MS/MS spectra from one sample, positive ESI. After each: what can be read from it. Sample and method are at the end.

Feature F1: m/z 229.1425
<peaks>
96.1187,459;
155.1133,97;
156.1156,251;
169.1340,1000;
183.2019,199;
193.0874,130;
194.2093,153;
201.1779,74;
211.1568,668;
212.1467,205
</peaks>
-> Tentative composition C12H21O4+. This ion alone may not settle the call. Much of the strong signal is not assigned to this ion. RT 5.2 min.

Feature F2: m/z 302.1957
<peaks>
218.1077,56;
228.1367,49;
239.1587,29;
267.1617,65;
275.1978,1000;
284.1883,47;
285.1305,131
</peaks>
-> Tentative composition C15H28NO5+. This ion alone may not settle the call. Much of the strong signal is not assigned to this ion. RT 5.2 min.

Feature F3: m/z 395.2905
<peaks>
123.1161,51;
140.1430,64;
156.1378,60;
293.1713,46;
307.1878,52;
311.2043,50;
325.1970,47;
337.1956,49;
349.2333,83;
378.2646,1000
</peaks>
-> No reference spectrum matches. Ranked ion formulas (unconfirmed): C22H39N2O4+ (score 0.78, explains 43%). Assuming C22H39N2O4+: assigned ions: 378.2646 C22H36NO4+, 307.1878 C18H27O4+, 156.1378 C9H18NO+, 140.1430 C9H18N+, 123.1161 C9H15+. Neutral losses: NH3 to 378.2646. RT 5.0 min.

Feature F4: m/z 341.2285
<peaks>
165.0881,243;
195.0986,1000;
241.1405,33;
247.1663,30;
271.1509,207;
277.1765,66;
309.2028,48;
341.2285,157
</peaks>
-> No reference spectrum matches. Ranked ion formulas (unconfirmed): C17H34NaO5+ (score 0.12, explains 100%). RT 4.5 min.

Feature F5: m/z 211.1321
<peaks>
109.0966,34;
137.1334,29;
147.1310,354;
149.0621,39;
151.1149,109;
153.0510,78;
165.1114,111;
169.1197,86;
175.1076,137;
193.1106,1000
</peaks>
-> Ion formula C12H19O3+; adduct and structure open. A better scan would help confirm this. Much of the strong signal is not assigned to this ion. RT 4.5 min.

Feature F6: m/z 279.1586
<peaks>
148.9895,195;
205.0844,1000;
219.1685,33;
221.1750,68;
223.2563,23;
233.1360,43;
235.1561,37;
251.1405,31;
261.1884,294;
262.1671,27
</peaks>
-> C16H23O4+; most likely C16H22O4 as [M+H]+. No structure assigned. Confidence 0.79. RT 4.3 min.
Possible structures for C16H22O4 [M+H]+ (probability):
  Dibutyl phthalate, CCCCOC(=O)c1ccccc1C(=O)OCCCC: 30%
  Diisobutyl phthalate, CC(C)COC(=O)c1ccccc1C(=O)OCC(C)C: 4%
  none of these: 66%
Peak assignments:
  205.0844 = C12H13O3+

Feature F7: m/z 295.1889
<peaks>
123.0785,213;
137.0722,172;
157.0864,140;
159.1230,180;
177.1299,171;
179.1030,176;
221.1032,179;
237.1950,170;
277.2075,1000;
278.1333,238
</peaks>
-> Tentative composition C17H27O4+. Much of the strong signal is not assigned to this ion. RT 5.1 min.

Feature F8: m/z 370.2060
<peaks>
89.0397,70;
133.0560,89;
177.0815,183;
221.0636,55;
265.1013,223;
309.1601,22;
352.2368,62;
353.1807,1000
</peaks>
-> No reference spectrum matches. Ranked ion formulas (unconfirmed): C22H26F2N3+ (score 0.53, explains 79%). The first would be C22H25F2N3 as [M+H]+. Assuming C22H26F2N3+: fragments: 353.1807 C22H23F2N2+, 177.0815 C10H10FN2+, 133.0560 C5H7F2N2+. Neutral losses: NH3 to 353.1807. RT 4.8 min.

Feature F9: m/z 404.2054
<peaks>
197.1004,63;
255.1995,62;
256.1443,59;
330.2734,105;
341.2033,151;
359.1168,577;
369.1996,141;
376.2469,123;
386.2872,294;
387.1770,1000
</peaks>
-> Tentative composition C22H30NO6+. Much of the strong signal is not assigned to this ion. RT 5.3 min.

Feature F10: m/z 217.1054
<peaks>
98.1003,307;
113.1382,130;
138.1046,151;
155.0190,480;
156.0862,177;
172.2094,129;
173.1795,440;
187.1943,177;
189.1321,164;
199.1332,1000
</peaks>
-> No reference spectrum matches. No formula scored well. RT 4.4 min.

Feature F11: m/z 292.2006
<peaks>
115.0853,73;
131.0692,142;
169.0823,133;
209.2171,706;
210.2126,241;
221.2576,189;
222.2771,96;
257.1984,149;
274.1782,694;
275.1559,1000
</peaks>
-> Tentative composition C16H26N3O2+. A better scan would help confirm this. Much of the strong signal is not assigned to this ion. RT 4.9 min.

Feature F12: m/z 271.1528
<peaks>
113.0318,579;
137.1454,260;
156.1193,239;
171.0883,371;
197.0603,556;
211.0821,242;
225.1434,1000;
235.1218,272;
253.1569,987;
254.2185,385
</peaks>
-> Tentative composition C14H23O5+. A better scan would help confirm this. Much of the strong signal is not assigned to this ion. RT 4.8 min.

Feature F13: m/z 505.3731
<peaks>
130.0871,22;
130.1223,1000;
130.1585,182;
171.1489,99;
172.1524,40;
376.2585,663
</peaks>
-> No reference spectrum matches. Ranked ion formulas (unconfirmed): C28H49N4O4+ (score 0.15, explains 85%). Fragments with one fitting formula: 130.1585 C8H20N+. RT 4.1 min.

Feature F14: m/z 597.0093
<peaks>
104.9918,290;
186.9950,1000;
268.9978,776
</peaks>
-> Likely salt cluster ion: C14H21O14Na8+. Confidence 0.94. RT 3.9 min.

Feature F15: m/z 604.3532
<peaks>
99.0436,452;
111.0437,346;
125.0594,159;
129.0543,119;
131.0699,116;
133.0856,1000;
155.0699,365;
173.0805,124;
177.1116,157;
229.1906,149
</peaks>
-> C26H54NO14+; most likely C26H50O14 as [M+NH4]+. No structure assigned. Confidence 0.76. RT 4.4 min.
Peak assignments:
  177.1116 = C8H17O4+
  173.0805 = C8H13O4+
  155.0699 = C8H11O3+
  133.0856 = C6H13O3+
  131.0699 = C6H11O3+
  129.0543 = C6H9O3+
  125.0594 = C7H9O2+
  111.0437 = C6H7O2+
  99.0436 = C5H7O2+

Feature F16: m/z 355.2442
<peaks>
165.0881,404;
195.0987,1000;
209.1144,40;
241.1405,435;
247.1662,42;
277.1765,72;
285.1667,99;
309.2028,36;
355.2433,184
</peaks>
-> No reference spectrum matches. No formula scored well. RT 4.7 min.

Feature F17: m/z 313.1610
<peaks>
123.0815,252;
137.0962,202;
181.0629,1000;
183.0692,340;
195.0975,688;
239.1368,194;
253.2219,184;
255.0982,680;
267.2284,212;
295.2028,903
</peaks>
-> Tentative composition C14H26NaO6+. A better scan would help confirm this. Much of the strong signal is not assigned to this ion. RT 4.9 min.

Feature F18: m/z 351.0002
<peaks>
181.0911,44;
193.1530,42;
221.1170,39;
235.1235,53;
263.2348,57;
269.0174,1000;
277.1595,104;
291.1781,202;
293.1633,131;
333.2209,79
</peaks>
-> Likely salt cluster ion: C8H12O8Na5+. A better scan would help confirm this. Confidence 0.95. RT 3.9 min.

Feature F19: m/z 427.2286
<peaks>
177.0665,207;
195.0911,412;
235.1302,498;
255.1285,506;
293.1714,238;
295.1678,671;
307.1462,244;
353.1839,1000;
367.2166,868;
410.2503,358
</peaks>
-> Ion formula C20H36NaO8+; adduct and structure open. A better scan would help confirm this. Much of the strong signal is not assigned to this ion. RT 3.9 min.

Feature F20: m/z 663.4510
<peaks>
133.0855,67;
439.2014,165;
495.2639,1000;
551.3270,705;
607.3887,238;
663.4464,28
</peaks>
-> [M+H]+ of C42H63O4P; probably Tris(2,4-di-tert-butylphenyl)phosphate, CC(C)(C)c1ccc(OP(=O)(Oc2ccc(C(C)(C)C)cc2C(C)(C)C)Oc2ccc(C(C)(C)C)cc2C(C)(C)C)c(C(C)(C)C)c1 or a near isomer. Class: Organic phosphoric acids and derivatives. Confidence 0.75. RT 4.4 min.
Possible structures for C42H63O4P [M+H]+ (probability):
  Tris(2,4-di-tert-butylphenyl)phosphate, CC(C)(C)c1ccc(OP(=O)(Oc2ccc(C(C)(C)C)cc2C(C)(C)C)Oc2ccc(C(C)(C)C)cc2C(C)(C)C)c(C(C)(C)C)c1: 40%
  tris(3,5-ditert-butylphenyl) phosphate, CC(C)(C)c1cc(OP(=O)(Oc2cc(C(C)(C)C)cc(C(C)(C)C)c2)Oc2cc(C(C)(C)C)cc(C(C)(C)C)c2)cc(C(C)(C)C)c1: 4%
  none of these: 56%
Peak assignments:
  663.4464 = C42H64O4P+ (precursor)
  607.3887 = C38H56O4P+
  551.3270 = C34H48O4P+
  495.2639 = C30H40O4P+
  439.2014 = C26H32O4P+

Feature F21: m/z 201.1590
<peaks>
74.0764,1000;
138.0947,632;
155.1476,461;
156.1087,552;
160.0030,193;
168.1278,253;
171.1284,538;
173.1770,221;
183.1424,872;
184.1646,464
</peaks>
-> Tentative composition C10H21N2O2+. Much of the strong signal is not assigned to this ion. RT 4.6 min.

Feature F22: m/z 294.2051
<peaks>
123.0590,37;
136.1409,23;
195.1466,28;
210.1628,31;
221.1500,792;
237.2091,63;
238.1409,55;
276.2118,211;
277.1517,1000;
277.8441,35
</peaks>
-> Tentative composition C17H28NO3+. Much of the strong signal is not assigned to this ion. RT 4.1 min.

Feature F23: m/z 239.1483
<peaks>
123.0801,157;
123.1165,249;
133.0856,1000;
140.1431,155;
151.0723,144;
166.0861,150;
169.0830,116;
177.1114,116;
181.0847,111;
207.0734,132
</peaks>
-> [M+H]+ of C10H22O6, probably pentaethylene glycol, OCCOCCOCCOCCOCCO. Class: Organooxygen compounds. Confidence 0.73. RT 4.5 min.
Possible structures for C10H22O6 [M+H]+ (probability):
  pentaethylene glycol, OCCOCCOCCOCCOCCO: 73%
  none of these: 27%
Peak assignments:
  177.1114 = C8H17O4+ from *CCOCCOCCOCCO
  133.0856 = C6H13O3+ from *CCOCCOCCO
  123.1165 = C9H15+
  123.0801 = C8H11O+

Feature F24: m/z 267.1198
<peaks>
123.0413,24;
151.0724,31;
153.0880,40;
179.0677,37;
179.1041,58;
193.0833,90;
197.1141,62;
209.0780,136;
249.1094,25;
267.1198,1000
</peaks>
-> Tentative composition C12H20NaO5+. The call may need more than this one scan. Confidence 0.65. RT 3.9 min.
Peak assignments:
  267.1198 = C12H20NaO5+ (precursor)
  249.1094 = C12H18NaO4+
  209.0780 = C9H14NaO4+
  197.1141 = C9H18NaO3+
  193.0833 = C9H14NaO3+
  179.1041 = C9H16NaO2+
  179.0677 = C8H12NaO3+
  153.0880 = C7H14NaO2+
  151.0724 = C7H12NaO2+
  123.0413 = C5H8NaO2+

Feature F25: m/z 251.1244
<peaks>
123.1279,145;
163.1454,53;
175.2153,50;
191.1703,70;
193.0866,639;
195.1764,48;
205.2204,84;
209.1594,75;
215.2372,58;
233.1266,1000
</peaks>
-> Tentative composition C12H20NaO4+. A better scan would help confirm this. Much of the strong signal is not assigned to this ion. RT 3.9 min.

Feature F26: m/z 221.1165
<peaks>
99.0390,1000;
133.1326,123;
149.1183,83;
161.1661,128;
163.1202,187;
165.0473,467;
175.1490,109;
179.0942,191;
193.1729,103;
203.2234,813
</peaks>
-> Ion formula C13H17O3+; adduct and structure open. A better scan would help confirm this. Much of the strong signal is not assigned to this ion. RT 4.8 min.

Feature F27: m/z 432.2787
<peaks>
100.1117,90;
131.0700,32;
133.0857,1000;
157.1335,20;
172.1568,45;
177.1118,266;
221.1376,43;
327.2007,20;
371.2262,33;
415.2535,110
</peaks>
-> [M+NH4]+ of C18H38O10, probably Nonaethylene glycol, OCCOCCOCCOCCOCCOCCOCCOCCOCCO. Class: Organooxygen compounds. Confidence 0.77. RT 4.4 min.
Possible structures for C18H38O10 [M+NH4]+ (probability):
  Nonaethylene glycol, OCCOCCOCCOCCOCCOCCOCCOCCOCCO: 77%
  none of these: 23%
Peak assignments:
  415.2535 = C18H39O10+
  221.1376 = C10H21O5+ from *CCOCCOCCOCCOCCO
  177.1118 = C8H17O4+ from *CCOCCOCCOCCO
  133.0857 = C6H13O3+ from *CCOCCOCCO

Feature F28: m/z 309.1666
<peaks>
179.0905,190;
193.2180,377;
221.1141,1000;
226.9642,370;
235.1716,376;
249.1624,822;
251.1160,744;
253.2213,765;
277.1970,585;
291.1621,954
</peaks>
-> Tentative composition C17H25O5+. A better scan would help confirm this. Much of the strong signal is not assigned to this ion. RT 3.9 min.

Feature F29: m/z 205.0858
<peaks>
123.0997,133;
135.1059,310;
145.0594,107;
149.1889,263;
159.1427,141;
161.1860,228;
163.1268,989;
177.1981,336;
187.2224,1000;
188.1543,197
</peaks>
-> Tentative composition C12H13O3+. A better scan would help confirm this. Much of the strong signal is not assigned to this ion. RT 4.3 min.

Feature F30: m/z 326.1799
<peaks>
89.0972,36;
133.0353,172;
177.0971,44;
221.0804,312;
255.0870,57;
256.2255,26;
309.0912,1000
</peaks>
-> Ion formula C13H28NO8+; adduct and structure open. A better scan would help confirm this. Much of the strong signal is not assigned to this ion. RT 4.6 min.

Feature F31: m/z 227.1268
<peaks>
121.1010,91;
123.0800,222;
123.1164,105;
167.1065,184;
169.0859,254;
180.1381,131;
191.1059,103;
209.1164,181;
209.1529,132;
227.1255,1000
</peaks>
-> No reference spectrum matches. No formula scored well. Neutral losses: H2O to 209.1164, 2 H2O to 191.1059, C2H4O2 to 167.1065. Fragments with one fitting formula: 123.1164 C9H15+, 121.1010 C9H13+. RT 4.1 min.

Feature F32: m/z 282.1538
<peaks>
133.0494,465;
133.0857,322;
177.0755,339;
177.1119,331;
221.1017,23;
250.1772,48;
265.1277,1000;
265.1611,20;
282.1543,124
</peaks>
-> Tentatively 1,3,6,9,12,15-hexaoxacycloheptadecan-2-one, O=C1OCCOCCOCCOCCOCCO1 (C11H20O7, [M+NH4]+). Class: Organic carbonic acids and derivatives. Confidence 0.69. RT 4.5 min.
Possible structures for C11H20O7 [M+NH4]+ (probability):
  1,3,6,9,12,15-hexaoxacycloheptadecan-2-one, O=C1OCCOCCOCCOCCOCCO1: 69%
  1,3,6,9,12,15-hexaoxacycloheptadecan-4-one, O=C1COCCOCCOCCOCCOCO1: 3%
  none of these: 28%
Peak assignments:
  282.1543 = C11H24NO7+ (precursor)
  265.1277 = C11H21O7+
  177.1119 = C8H17O4+
  177.0755 = C7H13O5+
  133.0857 = C6H13O3+
  133.0494 = C5H9O4+

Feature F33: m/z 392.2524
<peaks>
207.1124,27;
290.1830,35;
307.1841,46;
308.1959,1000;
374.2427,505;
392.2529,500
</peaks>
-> C21H34N3O4+; most likely C21H33N3O4 as [M+H]+. No structure assigned. Class: Benzene and substituted derivatives. A better scan would help confirm this. Confidence 0.85. RT 5.2 min.
Possible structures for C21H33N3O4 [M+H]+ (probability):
  CC(C)(C)C(=O)Nc1cc(NC(=O)C(C)(C)C)c(O)c(NC(=O)C(C)(C)C)c1 (in silico): 4%
  CC(C)CC(=O)Nc1cc(NC(=O)CC(C)C)c(O)c(NC(=O)CC(C)C)c1 (in silico): 3%
  CCCCC(=O)Nc1cc(NC(=O)CCCC)c(O)c(NC(=O)CCCC)c1 (in silico): 3%
  none of these: 90%
Peak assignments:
  392.2529 = C21H34N3O4+ (precursor)
  374.2427 = C21H32N3O3+
  308.1959 = C16H26N3O3+

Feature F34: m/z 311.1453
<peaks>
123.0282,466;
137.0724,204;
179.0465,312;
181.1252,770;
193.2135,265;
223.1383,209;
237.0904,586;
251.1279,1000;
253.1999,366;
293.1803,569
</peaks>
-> Tentative composition C14H24NaO6+. A better scan would help confirm this. Much of the strong signal is not assigned to this ion. RT 3.9 min.

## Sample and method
Source: Homo sapiens
Instrument: LTQ Orbitrap Velos
Preparation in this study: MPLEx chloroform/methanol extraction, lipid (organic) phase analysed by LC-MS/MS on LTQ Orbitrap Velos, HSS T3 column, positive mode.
Run details: treatment: mock infection; extract: MPLEx chloroform phase (lipids); method: lipidomics, positive mode, HSS T3 column, LTQ Orbitrap Velos; time: 0 h; material: primary human microvascular endothelial cells
Data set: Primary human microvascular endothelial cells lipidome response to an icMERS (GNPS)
